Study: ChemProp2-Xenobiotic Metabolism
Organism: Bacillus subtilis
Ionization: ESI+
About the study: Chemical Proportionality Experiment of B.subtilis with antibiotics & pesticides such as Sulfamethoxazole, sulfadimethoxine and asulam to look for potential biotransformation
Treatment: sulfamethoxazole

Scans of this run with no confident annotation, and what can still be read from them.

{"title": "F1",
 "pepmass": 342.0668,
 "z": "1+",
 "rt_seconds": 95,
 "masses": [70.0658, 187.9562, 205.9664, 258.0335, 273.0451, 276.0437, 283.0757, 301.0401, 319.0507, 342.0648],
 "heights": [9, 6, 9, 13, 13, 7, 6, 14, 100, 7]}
Reads as metal adduct ion.

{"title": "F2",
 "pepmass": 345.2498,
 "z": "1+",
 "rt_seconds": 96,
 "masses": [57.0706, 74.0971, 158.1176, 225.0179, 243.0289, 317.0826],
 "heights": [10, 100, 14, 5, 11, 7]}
By mass alone: 158.1176 C8H16NO2+, 74.0971 C4H12N+. Ranked ion formulas (unconfirmed): C16H33N4O4+ 0.31.

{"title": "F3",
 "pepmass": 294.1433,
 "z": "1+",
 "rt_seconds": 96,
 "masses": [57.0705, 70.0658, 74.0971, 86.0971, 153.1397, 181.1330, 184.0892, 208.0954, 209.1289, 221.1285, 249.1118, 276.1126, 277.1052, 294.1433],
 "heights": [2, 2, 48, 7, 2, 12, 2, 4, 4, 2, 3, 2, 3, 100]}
By mass alone: 86.0971 C5H12N+, 74.0971 C4H12N+.

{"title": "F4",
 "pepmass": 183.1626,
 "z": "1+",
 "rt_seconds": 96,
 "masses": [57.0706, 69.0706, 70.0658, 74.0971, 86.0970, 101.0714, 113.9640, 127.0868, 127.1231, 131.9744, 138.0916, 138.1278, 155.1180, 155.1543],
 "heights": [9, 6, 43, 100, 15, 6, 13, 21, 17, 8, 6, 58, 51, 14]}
By mass alone: 138.1278 C9H16N+, 86.0970 C5H12N+, 74.0971 C4H12N+.

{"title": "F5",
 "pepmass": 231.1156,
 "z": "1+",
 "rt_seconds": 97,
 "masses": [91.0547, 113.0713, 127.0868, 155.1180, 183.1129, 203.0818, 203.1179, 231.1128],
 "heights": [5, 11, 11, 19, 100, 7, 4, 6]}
[M+H]+ of C10H18N2O2S; probably 3-(2-methylsulfanylethyl)-6-propan-2-ylpiperazine-2,5-dione, CSCCC1NC(=O)C(C(C)C)NC1=O or a near isomer.
Peak formulas, by exact mass: 91.0547 C7H7+ (C3H12N2O2S lost) | 113.0713 C5H9N2O+ (C5H10OS lost) | 127.0868 C6H11N2O+ (C4H8OS lost) | 155.1180 C8H15N2O+ (C2H4OS lost) | 183.1129 C9H15N2O2+ (CH4S lost)
Chance of each structure for C10H18N2O2S [M+H]+: 71% 3-(2-methylsulfanylethyl)-6-propan-2-ylpiperazine-2,5-dione, CSCCC1NC(=O)C(C(C)C)NC1=O | 29% not listed

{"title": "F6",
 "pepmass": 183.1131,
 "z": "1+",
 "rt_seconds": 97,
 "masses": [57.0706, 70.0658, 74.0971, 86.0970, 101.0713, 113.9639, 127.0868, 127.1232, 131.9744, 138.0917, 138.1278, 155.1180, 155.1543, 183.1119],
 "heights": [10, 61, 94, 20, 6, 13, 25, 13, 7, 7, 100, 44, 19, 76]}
Tentative composition C9H15N2O2+. May be an in-source fragment.
Peak formulas, by exact mass: 57.0706 C4H9+ (C5H6N2O2 lost) | 70.0658 C4H8N+ (C5H7NO2 lost) | 74.0971 C4H12N+ (C5H3NO2 lost) | 86.0970 C5H12N+ (C4H3NO2 lost) | 101.0713 C4H9N2O+ (C5H6O lost) | 127.0868 C6H11N2O+ (C3H4O lost) | 127.1232 C7H15N2+ (C2O2 lost) | 138.0917 C8H12NO+ (CH3NO lost) | 155.1180 C8H15N2O+ (CO lost) | 183.1119 C9H15N2O2+ precursor

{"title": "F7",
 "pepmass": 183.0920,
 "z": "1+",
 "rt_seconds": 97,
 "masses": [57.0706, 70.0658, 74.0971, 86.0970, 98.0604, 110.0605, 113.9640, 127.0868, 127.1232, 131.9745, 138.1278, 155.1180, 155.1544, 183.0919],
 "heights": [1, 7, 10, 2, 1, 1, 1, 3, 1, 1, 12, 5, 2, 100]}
Tentative composition C12H11N2+. Another ion of the same compound would help confirm this.

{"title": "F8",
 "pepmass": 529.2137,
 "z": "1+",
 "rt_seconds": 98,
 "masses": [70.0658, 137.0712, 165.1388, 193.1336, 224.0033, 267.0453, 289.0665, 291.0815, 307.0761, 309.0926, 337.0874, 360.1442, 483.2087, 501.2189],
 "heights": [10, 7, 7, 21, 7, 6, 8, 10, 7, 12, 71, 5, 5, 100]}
Neutral losses: CO to 501.2189. By mass alone: 165.1388 C10H17N2+, 137.0712 C7H9N2O+. Ranked ion formulas (unconfirmed): C25H38ClN2O6S+ 0.10.
